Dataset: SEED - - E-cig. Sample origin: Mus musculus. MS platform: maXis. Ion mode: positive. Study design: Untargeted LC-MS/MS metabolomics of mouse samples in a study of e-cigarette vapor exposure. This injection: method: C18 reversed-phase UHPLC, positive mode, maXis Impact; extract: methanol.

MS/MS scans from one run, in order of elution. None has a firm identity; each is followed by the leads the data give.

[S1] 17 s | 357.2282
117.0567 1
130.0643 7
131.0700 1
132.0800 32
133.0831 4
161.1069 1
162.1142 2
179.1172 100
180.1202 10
[2M+H]+ of C10H14N2O, probably Nicotine-N-oxide, C[N+]1([O-])CCCC1c1cccnc1. Likely class: Pyridines and derivatives. This ion alone may not settle the call.
Annotated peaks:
179.1172 C10H15N2O+ (C10H14N2O lost)
132.0800 C9H10N+
130.0643 C9H8N+

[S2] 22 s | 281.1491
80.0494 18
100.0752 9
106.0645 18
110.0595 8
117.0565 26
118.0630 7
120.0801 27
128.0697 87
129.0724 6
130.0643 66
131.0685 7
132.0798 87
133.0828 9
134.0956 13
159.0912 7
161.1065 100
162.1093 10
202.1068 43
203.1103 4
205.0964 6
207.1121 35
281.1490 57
Formula candidates: C14H21N2O4+ 0.87. If right, neutral C14H20N2O4, [M+H]+. Under C14H21N2O4+: fragment formulas: 207.1121 C11H15N2O2+, 205.0964 C11H13N2O2+, 202.1068 C9H16NO4+, 161.1065 C10H13N2+, 159.0912 C10H11N2+, 134.0956 C9H12N+, 132.0798 C9H10N+, 130.0643 C9H8N+, 128.0697 C6H10NO2+, 120.0801 C8H10N+, 110.0595 C6H8NO+, 106.0645 C7H8N+, 100.0752 C5H10NO+, 80.0494 C5H6N+. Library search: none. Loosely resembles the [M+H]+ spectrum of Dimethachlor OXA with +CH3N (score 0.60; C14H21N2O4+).

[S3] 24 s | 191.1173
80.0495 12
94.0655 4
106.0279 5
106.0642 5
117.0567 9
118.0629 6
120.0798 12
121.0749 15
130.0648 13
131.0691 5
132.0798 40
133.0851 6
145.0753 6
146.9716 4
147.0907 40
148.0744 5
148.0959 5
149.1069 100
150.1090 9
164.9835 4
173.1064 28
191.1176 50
[M+H]+ of C11H14N2O; best candidate, uncertain: N-Acetylnornicotine, CC(=O)N1CCCC1c1cccnc1. Likely class: Pyridines and derivatives.
Possible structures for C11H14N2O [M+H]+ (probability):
N-Acetylnornicotine, CC(=O)N1CCCC1c1cccnc1 (0.64)
other (0.36)
Annotated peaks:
191.1176 C11H15N2O+ precursor
173.1064 C11H13N2+ (H2O lost)
149.1069 C9H13N2+ (C2H2O lost)
148.0744 C9H10NO+ (C2H5N lost)
147.0907 C9H11N2+ (C2H4O lost)
145.0753 C9H9N2+ (C2H6O lost)
132.0798 C9H10N+ (C2H5NO lost)
130.0648 C9H8N+ (C2H7NO lost)
121.0749 C7H9N2+ (C4H6O lost)
120.0798 C8H10N+ (C3H5NO lost)
106.0642 C7H8N+ (C4H7NO lost)
106.0279 C6H4NO+ (C5H11N lost)
94.0655 C6H8N+ (C5H7NO lost)
80.0495 C5H6N+ (C6H9NO lost)

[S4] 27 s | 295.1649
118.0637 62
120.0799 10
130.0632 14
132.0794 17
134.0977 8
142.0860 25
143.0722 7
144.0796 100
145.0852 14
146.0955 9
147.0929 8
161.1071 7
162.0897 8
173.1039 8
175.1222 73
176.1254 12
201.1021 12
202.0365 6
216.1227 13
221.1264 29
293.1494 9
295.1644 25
Tentative composition C15H23N2O4+. The call may need more than this one scan.
Annotated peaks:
295.1644 C15H23N2O4+ precursor
221.1264 C12H17N2O2+ (C3H6O2 lost)
216.1227 C10H18NO4+ (C5H5N lost)
201.1021 C12H13N2O+ (C3H10O3 lost)
175.1222 C11H15N2+ (C4H8O4 lost)
162.0897 C10H12NO+ (C5H11NO3 lost)
161.1071 C10H13N2+ (C5H10O4 lost)
146.0955 C10H12N+ (C5H11NO4 lost)
144.0796 C10H10N+ (C5H13NO4 lost)
142.0860 C7H12NO2+ (C8H11NO2 lost)
132.0794 C9H10N+ (C6H13NO4 lost)
130.0632 C9H8N+ (C6H15NO4 lost)
120.0799 C8H10N+ (C7H13NO4 lost)
118.0637 C8H8N+ (C7H15NO4 lost)

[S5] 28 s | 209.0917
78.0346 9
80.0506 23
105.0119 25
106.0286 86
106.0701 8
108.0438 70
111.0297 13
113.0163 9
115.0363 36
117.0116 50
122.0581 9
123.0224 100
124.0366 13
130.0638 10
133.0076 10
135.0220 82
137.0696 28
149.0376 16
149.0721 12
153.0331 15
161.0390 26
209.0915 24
Likely formula C10H12N2O3 ([M+H]+, ion C10H13N2O3+).

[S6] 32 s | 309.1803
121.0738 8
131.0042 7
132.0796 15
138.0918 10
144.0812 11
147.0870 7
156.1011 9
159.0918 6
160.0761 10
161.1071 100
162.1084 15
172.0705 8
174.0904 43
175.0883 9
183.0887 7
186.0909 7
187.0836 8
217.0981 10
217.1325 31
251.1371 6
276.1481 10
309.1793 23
Low-mass fragments fit 144.0812 C10H10N+, 138.0918 C8H12NO+. Formula candidates: C16H25N2O4+ 0.40. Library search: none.

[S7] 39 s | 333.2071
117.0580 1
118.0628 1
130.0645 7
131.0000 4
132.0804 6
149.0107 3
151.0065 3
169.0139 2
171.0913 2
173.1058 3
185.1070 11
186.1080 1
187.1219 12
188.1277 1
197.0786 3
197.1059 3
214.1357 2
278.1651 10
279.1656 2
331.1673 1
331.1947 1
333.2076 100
Reads as calcium adduct ion (CaC17H31N3O+).

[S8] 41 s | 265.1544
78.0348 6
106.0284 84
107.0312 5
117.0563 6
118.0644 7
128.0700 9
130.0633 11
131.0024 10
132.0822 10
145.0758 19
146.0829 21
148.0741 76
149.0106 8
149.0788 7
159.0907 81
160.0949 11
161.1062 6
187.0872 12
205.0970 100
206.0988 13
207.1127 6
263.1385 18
Formula candidates: C14H21N2O3+ 0.53. If right, neutral C14H20N2O3, [M+H]+. Under C14H21N2O3+: main product ions: 207.1127 C11H15N2O2+, 205.0970 C11H13N2O2+, 161.1062 C10H13N2+, 159.0907 C10H11N2+, 148.0741 C9H10NO+, 145.0758 C9H9N2+, 130.0633 C9H8N+, 128.0700 C6H10NO2+, 118.0644 C8H8N+, 106.0284 C6H4NO+. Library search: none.

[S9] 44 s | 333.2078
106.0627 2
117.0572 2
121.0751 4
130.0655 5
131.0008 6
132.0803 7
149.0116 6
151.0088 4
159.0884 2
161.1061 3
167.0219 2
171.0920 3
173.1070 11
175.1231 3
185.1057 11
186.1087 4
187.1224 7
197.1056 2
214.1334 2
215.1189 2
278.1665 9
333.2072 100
Reads as calcium adduct ion (CaC17H31N3O+).

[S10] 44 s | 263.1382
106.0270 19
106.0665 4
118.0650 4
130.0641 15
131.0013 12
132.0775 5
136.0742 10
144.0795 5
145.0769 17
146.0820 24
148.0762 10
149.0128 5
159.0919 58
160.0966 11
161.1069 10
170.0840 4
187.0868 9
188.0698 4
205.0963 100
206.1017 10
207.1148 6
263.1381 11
Formula candidates: C14H19N2O3+ 0.55. Under C14H19N2O3+: assigned ions: 205.0963 C11H13N2O2+, 188.0698 C11H10NO2+, 187.0868 C11H11N2O+, 161.1069 C10H13N2+, 159.0919 C10H11N2+, 148.0762 C9H10NO+, 144.0795 C10H10N+, 136.0742 C8H10NO+, 130.0641 C9H8N+, 118.0650 C8H8N+, 106.0270 C6H4NO+. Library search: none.

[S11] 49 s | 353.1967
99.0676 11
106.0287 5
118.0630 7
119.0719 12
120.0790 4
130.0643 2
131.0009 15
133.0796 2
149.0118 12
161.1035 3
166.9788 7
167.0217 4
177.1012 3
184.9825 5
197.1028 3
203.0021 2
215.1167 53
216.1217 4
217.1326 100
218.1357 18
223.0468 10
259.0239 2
Tentative composition C20H25N4O2+. This ion alone may not settle the call.
Annotated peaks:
217.1326 C13H17N2O+ (C7H8N2O lost)
215.1167 C13H15N2O+ (C7H10N2O lost)
106.0287 C6H4NO+

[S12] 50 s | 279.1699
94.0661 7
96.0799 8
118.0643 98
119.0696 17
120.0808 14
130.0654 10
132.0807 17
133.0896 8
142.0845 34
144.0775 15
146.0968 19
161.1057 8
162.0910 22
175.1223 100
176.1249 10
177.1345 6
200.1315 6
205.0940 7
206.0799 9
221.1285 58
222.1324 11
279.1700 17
Formula candidates: C15H23N2O3+ 0.59. If right, neutral C15H22N2O3, [M+H]+. Under C15H23N2O3+: fragment formulas: 221.1285 C12H17N2O2+, 206.0799 C11H12NO3+, 175.1223 C11H15N2+, 162.0910 C10H12NO+, 161.1057 C10H13N2+, 146.0968 C10H12N+, 142.0845 C7H12NO2+, 132.0807 C9H10N+, 130.0654 C9H8N+, 120.0808 C8H10N+, 118.0643 C8H8N+, 96.0799 C6H10N+. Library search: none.

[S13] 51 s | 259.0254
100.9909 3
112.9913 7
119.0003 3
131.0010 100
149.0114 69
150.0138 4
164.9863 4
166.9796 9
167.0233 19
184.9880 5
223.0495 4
Reads as metal adduct ion.

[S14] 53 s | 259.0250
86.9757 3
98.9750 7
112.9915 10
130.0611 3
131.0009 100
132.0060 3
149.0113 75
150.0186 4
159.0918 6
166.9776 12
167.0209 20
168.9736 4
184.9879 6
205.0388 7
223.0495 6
Reads as metal adduct ion.

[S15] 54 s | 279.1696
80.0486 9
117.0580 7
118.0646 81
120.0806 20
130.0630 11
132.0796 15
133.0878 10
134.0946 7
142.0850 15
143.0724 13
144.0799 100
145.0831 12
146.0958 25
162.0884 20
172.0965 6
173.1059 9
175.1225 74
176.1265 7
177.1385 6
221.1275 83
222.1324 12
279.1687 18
Formula candidates: C15H23N2O3+ 0.52. If right, neutral C15H22N2O3, [M+H]+. Under C15H23N2O3+: main product ions: 221.1275 C12H17N2O2+, 177.1385 C11H17N2+, 175.1225 C11H15N2+, 173.1059 C11H13N2+, 172.0965 C8H14NO3+, 146.0958 C10H12N+, 144.0799 C10H10N+, 142.0850 C7H12NO2+, 134.0946 C9H12N+, 132.0796 C9H10N+, 120.0806 C8H10N+, 118.0646 C8H8N+, 80.0486 C5H6N+. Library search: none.

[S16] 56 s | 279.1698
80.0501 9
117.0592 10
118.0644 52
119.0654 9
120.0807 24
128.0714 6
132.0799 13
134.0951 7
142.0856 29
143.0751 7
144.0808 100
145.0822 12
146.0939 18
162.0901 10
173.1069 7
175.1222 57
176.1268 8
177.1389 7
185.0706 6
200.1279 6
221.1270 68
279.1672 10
Formula candidates: C15H23N2O3+ 0.56. If right, neutral C15H22N2O3, [M+H]+. Under C15H23N2O3+: assigned ions: 221.1270 C12H17N2O2+, 200.1279 C10H18NO3+, 177.1389 C11H17N2+, 175.1222 C11H15N2+, 173.1069 C11H13N2+, 162.0901 C10H12NO+, 144.0808 C10H10N+, 142.0856 C7H12NO2+, 134.0951 C9H12N+, 132.0799 C9H10N+, 120.0807 C8H10N+, 118.0644 C8H8N+, 80.0501 C5H6N+. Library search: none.

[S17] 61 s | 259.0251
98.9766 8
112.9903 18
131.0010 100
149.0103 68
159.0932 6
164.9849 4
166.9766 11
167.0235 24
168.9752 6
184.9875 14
Reads as metal adduct ion.

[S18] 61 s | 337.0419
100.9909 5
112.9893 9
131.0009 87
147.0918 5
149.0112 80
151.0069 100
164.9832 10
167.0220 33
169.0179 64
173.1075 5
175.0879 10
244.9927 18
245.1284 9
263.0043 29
Reads as metal adduct ion.

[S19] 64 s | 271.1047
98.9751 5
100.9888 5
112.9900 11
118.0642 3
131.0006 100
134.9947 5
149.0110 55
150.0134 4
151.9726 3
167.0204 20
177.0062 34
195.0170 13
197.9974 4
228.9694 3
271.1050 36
Tentative composition C13H16N2NaO3+. This ion alone may not settle the call. Much of the strong signal is not assigned to this ion.

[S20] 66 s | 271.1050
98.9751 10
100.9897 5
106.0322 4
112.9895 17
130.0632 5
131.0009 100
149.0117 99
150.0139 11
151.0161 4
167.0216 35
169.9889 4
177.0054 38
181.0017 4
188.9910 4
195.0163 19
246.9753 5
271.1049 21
Tentative composition C13H16N2NaO3+. This ion alone may not settle the call. Much of the strong signal is not assigned to this ion.

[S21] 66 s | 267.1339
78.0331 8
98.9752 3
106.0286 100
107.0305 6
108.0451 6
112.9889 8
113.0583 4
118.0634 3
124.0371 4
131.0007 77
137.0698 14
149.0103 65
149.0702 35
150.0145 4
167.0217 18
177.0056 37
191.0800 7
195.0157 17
Tentative composition C13H19N2O4+. This ion alone may not settle the call.
Annotated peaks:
191.0800 C10H11N2O2+ (C3H8O2 lost)
149.0702 C8H9N2O+ (C5H10O3 lost)
137.0698 C7H9N2O+ (C6H10O3 lost)
113.0583 C6H9O2+ (C7H10N2O2 lost)
108.0451 C6H6NO+ (C7H13NO3 lost)
106.0286 C6H4NO+ (C7H15NO3 lost)
78.0331 C5H4N+ (C8H15NO4 lost)

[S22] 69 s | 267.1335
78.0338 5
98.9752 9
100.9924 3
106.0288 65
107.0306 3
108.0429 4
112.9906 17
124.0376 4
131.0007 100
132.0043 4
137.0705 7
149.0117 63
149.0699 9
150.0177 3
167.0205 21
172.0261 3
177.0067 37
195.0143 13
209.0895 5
Tentative composition C13H19N2O4+. This ion alone may not settle the call. Much of the strong signal is not assigned to this ion.
